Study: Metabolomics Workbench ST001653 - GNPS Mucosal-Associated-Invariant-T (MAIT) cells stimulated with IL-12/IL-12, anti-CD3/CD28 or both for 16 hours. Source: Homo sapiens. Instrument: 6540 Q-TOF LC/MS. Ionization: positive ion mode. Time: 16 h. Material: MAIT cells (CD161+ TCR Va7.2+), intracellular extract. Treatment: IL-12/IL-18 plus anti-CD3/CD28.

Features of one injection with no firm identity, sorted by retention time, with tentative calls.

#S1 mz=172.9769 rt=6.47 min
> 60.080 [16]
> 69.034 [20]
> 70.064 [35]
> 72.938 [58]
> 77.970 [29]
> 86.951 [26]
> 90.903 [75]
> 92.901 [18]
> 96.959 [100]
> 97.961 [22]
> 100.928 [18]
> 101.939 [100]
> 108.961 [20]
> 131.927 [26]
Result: Likely inorganic or metal-containing ion.

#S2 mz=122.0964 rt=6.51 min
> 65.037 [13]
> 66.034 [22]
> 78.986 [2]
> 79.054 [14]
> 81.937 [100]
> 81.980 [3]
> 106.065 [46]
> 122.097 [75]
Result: Ion formula C8H12N+; adduct and structure open.

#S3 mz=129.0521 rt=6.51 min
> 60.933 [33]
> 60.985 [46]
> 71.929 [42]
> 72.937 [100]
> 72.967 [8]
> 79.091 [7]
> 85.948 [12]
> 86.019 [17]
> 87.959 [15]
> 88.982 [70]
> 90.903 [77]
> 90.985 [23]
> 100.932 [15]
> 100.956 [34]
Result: Likely inorganic or metal-containing ion. This scan alone may not settle the call.

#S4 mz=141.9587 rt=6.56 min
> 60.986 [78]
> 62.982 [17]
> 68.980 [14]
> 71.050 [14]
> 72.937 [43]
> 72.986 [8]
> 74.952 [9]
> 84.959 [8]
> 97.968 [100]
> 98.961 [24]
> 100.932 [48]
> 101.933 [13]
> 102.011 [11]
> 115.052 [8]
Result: Likely inorganic or metal-containing ion.

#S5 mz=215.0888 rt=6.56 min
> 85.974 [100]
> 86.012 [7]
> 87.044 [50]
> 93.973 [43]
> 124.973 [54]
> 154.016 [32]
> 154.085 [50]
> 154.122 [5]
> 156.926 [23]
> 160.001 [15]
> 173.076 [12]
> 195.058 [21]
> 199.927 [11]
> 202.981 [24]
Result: Tentative composition C14H15S+. This scan alone may not settle the call. Much of the strong signal is not assigned to this ion.

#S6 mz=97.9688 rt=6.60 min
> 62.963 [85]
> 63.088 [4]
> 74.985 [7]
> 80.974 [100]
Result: Likely inorganic or metal-containing ion. This scan alone may not settle the call.

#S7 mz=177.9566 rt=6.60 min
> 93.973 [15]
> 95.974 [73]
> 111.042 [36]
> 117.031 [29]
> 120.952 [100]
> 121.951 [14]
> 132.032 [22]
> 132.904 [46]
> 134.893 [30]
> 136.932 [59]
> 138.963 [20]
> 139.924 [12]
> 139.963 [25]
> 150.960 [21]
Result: Likely inorganic or metal-containing ion.

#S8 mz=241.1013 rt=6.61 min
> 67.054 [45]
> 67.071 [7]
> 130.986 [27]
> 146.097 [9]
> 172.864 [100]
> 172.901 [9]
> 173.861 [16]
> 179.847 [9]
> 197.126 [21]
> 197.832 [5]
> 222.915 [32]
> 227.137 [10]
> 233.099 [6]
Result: By mass alone: 146.097 C10H12N+, 67.054 C5H7+.

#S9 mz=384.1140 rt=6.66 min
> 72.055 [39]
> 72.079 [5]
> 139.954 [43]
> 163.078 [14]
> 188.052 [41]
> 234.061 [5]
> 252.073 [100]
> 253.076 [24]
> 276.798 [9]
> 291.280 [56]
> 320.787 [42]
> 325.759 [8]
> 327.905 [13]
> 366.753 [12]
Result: Likely S-N6-succinyladenosine, O=C(O)CC(Nc1ncnc2c1ncn2C1OC(CO)C(O)C1O)C(=O)O (C14H17N5O8, [M+H]+).

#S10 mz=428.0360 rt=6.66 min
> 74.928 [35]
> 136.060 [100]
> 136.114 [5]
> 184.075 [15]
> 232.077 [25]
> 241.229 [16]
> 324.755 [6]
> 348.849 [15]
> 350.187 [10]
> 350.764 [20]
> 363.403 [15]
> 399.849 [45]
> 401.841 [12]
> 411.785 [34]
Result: [M+H]+ of C10H15N5O10P2; a weak lead is Adenosine 3',5'-diphosphate, Nc1ncnc2c1ncn2C1OC(COP(=O)(O)O)C(OP(=O)(O)O)C1O or something close to it.

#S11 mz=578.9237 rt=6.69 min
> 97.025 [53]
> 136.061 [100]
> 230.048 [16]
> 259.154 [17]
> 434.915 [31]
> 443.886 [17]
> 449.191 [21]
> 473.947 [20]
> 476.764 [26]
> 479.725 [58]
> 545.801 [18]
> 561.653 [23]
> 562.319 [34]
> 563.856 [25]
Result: Likely inorganic or metal-containing ion.

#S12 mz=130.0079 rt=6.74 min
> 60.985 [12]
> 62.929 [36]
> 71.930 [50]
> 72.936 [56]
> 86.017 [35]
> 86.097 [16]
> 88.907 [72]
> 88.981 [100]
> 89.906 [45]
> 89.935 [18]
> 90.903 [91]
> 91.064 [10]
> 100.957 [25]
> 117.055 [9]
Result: Likely inorganic or metal-containing ion.

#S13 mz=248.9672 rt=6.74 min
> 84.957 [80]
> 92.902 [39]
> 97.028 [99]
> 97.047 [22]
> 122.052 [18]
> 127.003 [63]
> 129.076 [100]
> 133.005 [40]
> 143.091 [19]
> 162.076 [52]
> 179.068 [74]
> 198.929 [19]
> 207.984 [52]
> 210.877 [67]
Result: No annotation.

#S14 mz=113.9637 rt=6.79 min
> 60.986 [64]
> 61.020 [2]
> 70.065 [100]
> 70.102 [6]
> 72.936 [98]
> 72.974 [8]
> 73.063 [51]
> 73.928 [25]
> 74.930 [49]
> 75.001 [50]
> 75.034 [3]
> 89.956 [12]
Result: Likely inorganic or metal-containing ion.

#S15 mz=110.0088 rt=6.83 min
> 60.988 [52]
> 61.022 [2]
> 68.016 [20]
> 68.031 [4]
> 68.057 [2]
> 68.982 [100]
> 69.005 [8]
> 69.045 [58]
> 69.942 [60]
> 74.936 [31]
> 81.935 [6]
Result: Likely inorganic or metal-containing ion.

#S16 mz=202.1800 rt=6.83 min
> 62.060 [100] = C2H8NO+
> 62.092 [5]
> 74.931 [9]
> 84.079 [13]
> 85.063 [21]
> 97.063 [25]
> 102.090 [43] = C5H12NO+
> 102.133 [3]
> 112.109 [8]
> 118.123 [55] = C6H16NO+ (C5H8O lost)
> 148.109 [9]
> 150.054 [8]
> 193.148 [5]
> 202.181 [15] = C11H24NO2+ precursor
Result: Likely 4-Hydroxy-1-(2-hydroxyethyl)-2,2,6,6-tetramethylpiperidine, CC1(C)CC(O)CC(C)(C)N1CCO (C11H23NO2, [M+H]+).
Possible structures for C11H23NO2 [M+H]+ (probability): 4-Hydroxy-1-(2-hydroxyethyl)-2,2,6,6-tetramethylpiperidine, CC1(C)CC(O)CC(C)(C)N1CCO (81%) | not listed (19%)

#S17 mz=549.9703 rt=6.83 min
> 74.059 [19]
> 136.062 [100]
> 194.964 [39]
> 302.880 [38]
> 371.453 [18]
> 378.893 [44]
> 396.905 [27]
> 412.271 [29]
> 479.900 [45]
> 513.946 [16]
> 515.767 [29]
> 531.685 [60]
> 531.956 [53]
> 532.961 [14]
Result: Likely inorganic or metal-containing ion.

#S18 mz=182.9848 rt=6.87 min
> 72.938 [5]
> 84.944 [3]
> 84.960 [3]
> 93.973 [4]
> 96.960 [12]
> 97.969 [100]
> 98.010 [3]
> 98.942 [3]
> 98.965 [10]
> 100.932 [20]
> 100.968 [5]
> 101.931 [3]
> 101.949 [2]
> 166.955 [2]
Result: Likely inorganic or metal-containing ion.

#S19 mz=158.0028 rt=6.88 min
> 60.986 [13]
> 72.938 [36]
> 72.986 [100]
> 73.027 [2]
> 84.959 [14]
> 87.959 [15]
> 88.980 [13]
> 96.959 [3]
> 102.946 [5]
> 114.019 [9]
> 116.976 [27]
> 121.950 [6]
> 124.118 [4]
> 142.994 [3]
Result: Likely inorganic or metal-containing ion.

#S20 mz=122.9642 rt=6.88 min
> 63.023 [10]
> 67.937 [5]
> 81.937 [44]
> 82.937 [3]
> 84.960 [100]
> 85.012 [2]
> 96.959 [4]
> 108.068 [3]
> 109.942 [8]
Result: Likely inorganic or metal-containing ion.

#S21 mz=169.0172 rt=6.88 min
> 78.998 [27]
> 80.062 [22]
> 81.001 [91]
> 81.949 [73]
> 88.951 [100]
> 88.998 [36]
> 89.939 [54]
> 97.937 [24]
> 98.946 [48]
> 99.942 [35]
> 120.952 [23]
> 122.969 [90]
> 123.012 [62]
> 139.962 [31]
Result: Likely inorganic or metal-containing ion.

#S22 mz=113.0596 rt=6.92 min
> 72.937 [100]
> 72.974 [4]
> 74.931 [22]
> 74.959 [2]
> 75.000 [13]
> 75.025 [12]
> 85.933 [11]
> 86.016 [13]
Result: Tentative composition C6H9O2+. This scan alone may not settle the call. Much of the strong signal is not assigned to this ion.

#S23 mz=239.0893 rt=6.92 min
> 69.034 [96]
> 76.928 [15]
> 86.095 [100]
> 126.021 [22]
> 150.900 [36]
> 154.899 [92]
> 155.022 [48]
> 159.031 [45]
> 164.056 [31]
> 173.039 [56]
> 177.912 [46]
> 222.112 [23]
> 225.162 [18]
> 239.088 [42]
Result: Losses from the precursor: C2H5NO2 to 164.056. By mass alone: 69.034 C4H5O+.

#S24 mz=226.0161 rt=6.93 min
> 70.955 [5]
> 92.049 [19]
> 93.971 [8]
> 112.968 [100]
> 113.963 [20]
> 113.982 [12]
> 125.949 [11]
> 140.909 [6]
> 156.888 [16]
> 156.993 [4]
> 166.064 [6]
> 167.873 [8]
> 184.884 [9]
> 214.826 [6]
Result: Likely inorganic or metal-containing ion.

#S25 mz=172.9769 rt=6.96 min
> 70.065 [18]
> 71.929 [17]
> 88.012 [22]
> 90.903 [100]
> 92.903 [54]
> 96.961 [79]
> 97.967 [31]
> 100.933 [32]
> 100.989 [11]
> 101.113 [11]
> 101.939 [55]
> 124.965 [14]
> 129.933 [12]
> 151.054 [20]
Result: Likely inorganic or metal-containing ion.

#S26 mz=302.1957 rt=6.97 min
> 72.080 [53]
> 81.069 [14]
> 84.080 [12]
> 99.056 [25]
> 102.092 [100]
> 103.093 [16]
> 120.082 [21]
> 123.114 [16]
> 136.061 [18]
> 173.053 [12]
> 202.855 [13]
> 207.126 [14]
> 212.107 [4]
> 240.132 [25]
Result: Tentative composition C15H28NO5+.

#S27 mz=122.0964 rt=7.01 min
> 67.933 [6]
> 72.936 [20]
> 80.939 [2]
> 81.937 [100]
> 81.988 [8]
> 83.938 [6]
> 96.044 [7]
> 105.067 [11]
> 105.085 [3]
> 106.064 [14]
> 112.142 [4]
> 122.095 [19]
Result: Likely formula C8H11N ([M+H]+, ion C8H12N+). Much of the strong signal is not assigned to this ion.

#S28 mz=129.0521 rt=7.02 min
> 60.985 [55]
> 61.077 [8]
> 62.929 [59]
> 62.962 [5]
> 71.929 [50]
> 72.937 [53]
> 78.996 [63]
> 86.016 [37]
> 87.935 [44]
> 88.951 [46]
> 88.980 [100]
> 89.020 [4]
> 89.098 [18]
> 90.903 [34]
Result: Likely inorganic or metal-containing ion. This scan alone may not settle the call.

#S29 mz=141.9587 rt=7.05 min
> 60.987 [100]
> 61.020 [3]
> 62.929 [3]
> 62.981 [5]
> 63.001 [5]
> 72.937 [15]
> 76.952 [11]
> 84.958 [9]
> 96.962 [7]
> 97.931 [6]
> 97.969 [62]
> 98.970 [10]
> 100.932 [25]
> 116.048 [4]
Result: Likely inorganic or metal-containing ion.
